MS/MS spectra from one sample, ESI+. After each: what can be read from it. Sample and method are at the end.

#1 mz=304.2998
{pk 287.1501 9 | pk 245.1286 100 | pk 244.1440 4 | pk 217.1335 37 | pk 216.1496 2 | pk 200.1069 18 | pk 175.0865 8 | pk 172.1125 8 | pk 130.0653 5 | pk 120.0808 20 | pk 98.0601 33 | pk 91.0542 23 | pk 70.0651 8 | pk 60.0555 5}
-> Ion formula probably C21H38N+. Some main peaks are unassigned, so the spectrum may be mixed. The spectrum may be mixed. It comes off at 4.8 min. Collision energy 50.

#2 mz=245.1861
{pk 217.1336 12 | pk 200.1068 4 | pk 181.0975 3 | pk 172.1125 5 | pk 130.0652 4 | pk 125.0706 2 | pk 120.0808 14 <C8H10N+> | pk 98.0601 22 <C5H8NO+> | pk 91.0542 18 <C7H7+> | pk 86.0964 100 <C5H12N+> | pk 84.0810 5 <C5H10N+> | pk 71.0491 2 | pk 70.0651 28 <C4H8N+> | pk 69.0699 7 <C5H9+> | pk 61.0104 2 | pk 56.0497 2}
-> Tentatively H-Leu-Ile-OH, CCC(C)C(NC(=O)C(N)CC(C)C)C(=O)O or a related isomer (C12H24N2O3, [M+H]+). Estimated probability 0.54. It comes off at 4.8 min. Collision energy 50.

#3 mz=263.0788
{pk 70.0651 100 <C4H8N+>}
-> Ion formula C11H16KN2O3+; adduct and structure open. Another ion of the same compound would help confirm this. Estimated probability 0.94. The spectrum may be mixed. It comes off at 4.8 min. Collision energy 50.

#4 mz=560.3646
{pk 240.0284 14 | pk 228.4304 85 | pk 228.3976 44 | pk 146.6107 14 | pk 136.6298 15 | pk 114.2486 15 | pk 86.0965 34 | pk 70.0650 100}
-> Ion formula probably C26H50N5O8+. Another ion of the same compound would help confirm this. Some main peaks are unassigned, so the spectrum may be mixed. It comes off at 4.8 min. Collision energy 50.

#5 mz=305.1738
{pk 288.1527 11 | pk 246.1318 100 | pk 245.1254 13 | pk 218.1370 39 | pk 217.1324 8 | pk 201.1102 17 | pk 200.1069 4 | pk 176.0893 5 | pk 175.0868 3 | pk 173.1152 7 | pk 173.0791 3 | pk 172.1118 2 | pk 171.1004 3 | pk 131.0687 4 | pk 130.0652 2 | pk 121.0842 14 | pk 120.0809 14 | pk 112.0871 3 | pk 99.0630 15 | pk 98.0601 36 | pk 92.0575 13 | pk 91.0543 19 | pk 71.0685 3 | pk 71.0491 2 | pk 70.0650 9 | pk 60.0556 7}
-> By mass alone: 120.0809 C8H10N+, 98.0601 C5H8NO+, 91.0543 C7H7+, 70.0650 C4H8N+. Often a marker: 91.0543 (benzyl or tropylium); isomers are possible. The spectrum may be mixed. It comes off at 4.8 min. Collision energy 50.

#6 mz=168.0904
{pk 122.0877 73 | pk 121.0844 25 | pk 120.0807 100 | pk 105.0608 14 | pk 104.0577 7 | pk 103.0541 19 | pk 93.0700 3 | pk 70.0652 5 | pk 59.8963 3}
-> By mass alone: 120.0807 C8H10N+, 103.0541 C8H7+. Often a marker: 120.0807 (phenylalanine immonium); isomers are possible. It comes off at 4.8 min. Collision energy 50.

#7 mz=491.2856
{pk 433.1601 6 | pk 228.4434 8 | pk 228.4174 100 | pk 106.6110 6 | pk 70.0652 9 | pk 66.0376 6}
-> Ion formula C25H39N4O6+; adduct and structure open. This scan alone may not settle the call. Some main peaks are unassigned, so the spectrum may be mixed. It comes off at 4.8 min. Collision energy 50.

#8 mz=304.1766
{pk 304.1769 34 <C15H22N5O2+ (precursor)> | pk 287.1511 10 <C15H19N4O2+ (NH3 lost)> | pk 245.1285 100 <C14H17N2O2+ (CH5N3 lost)> | pk 244.1442 5 <C14H18N3O+ (CH4N2O lost)> | pk 217.1337 46 <C13H17N2O+ (C2H5N3O lost)> | pk 216.1504 3 | pk 200.1070 20 <C13H14NO+> | pk 175.0866 9 <C10H11N2O+> | pk 172.1121 10 <C12H14N+> | pk 170.0964 2 | pk 130.0650 7 <C9H8N+> | pk 120.0808 27 <C8H10N+> | pk 112.0868 2 | pk 98.0600 47 <C5H8NO+> | pk 91.0542 30 <C7H7+> | pk 71.0490 4 | pk 70.0651 11 <C4H8N+> | pk 60.0556 4}
-> [M+H]+ of C15H21N5O2; probably N=C(N)NCCCC1NC(=O)C(Cc2ccccc2)NC1=O or a near isomer. Class: Carboxylic acids and derivatives. Estimated probability 0.76. It comes off at 4.9 min. Collision energy 50.
Possible structures for C15H21N5O2 [M+H]+ (probability): N=C(N)NCCCC1NC(=O)C(Cc2ccccc2)NC1=O 76% | other 24%

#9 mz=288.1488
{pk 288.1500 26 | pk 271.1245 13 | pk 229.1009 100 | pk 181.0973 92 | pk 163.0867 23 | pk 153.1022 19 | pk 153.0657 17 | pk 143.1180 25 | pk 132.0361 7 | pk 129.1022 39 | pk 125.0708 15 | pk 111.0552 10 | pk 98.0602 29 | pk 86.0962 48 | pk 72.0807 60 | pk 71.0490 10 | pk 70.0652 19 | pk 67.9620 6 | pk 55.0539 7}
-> By mass alone: 153.1022 C8H13N2O+, 153.0657 C7H9N2O2+, 143.1180 C7H15N2O+, 129.1022 C6H13N2O+, 125.0708 C6H9N2O+, 111.0552 C5H7N2O+, 98.0602 C5H8NO+, 86.0962 C5H12N+, 72.0807 C4H10N+, 71.0490 C4H7O+, 70.0652 C4H8N+, 55.0539 C4H7+. Often a marker: 86.0962 (leucine or isoleucine immonium), 70.0652 (proline immonium); isomers are possible. The spectrum may be mixed. It comes off at 4.8 min. Collision energy 50.

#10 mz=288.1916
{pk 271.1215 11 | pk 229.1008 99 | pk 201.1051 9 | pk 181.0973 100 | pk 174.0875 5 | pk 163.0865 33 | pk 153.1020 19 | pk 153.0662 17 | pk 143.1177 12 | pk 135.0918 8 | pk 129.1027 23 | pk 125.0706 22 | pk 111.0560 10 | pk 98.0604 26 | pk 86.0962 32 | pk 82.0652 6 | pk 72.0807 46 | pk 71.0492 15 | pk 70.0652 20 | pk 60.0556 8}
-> Likely formula C13H25N3O4 ([M+H]+, ion C13H26N3O4+). It comes off at 4.8 min. Collision energy 50.

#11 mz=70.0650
{pk 70.0651 100 <C4H8N+ (precursor)> | pk 68.0494 1 | pk 43.0541 1 <C3H7+ (HCN lost)>}
-> Ion formula C4H8N+; adduct and structure open. Estimated probability 0.99. The spectrum may be mixed. It comes off at 4.8 min. Collision energy 50.

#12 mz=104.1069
{pk 104.1069 100 <C5H14NO+ (precursor)> | pk 96.0525 10 | pk 95.0492 5 | pk 87.0444 2 | pk 78.0418 17 | pk 77.0386 5 | pk 61.0106 26 | pk 60.0807 29 <C3H10N+ protonated trimethylamine> | pk 58.0650 6 <C3H8N+ dimethyliminium> | pk 56.0494 26 <C3H6N+ (C2H8O lost)> | pk 45.0335 12 <C2H5O+ (C3H9N lost)>}
-> [M]+ of C5H14NO, probably Choline, C[N+](C)(C)CCO. Estimated probability 0.80. The spectrum may be mixed. It comes off at 4.8 min. Collision energy 50.
Possible structures (probability): Choline, C[N+](C)(C)CCO as [M]+ 80% | 1-(trimethylazaniumyl)ethanolate, CC([O-])[N+](C)(C)C as [M+H]+ 4% | other 16%

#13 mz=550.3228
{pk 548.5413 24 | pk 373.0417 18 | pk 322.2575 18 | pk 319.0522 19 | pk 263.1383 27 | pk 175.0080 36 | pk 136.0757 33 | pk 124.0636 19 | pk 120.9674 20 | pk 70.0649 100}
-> By mass alone: 136.0757 C8H10NO+, 70.0649 C4H8N+. Often a marker: 136.0757 (tyrosine immonium), 70.0649 (proline immonium); isomers are possible. It comes off at 4.8 min. Collision energy 50.

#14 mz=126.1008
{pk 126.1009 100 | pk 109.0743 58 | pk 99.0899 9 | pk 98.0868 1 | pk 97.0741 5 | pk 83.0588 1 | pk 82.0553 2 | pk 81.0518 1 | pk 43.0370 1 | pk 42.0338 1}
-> Mass differences fit NH3 to 109.0743, HCN to 99.0899. It comes off at 4.8 min. Collision energy 50.

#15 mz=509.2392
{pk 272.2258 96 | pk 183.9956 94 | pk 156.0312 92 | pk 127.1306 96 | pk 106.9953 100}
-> Ion formula probably C27H33N4O6+. Another ion of the same compound would help confirm this. Some main peaks are unassigned, so the spectrum may be mixed. It comes off at 4.8 min. Collision energy 50.

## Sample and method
Mass spectrometer: Thermo Orbitrap Exploris 240
Run type: pooled QC
Sample metadata: material: Bacterial cells
Dataset: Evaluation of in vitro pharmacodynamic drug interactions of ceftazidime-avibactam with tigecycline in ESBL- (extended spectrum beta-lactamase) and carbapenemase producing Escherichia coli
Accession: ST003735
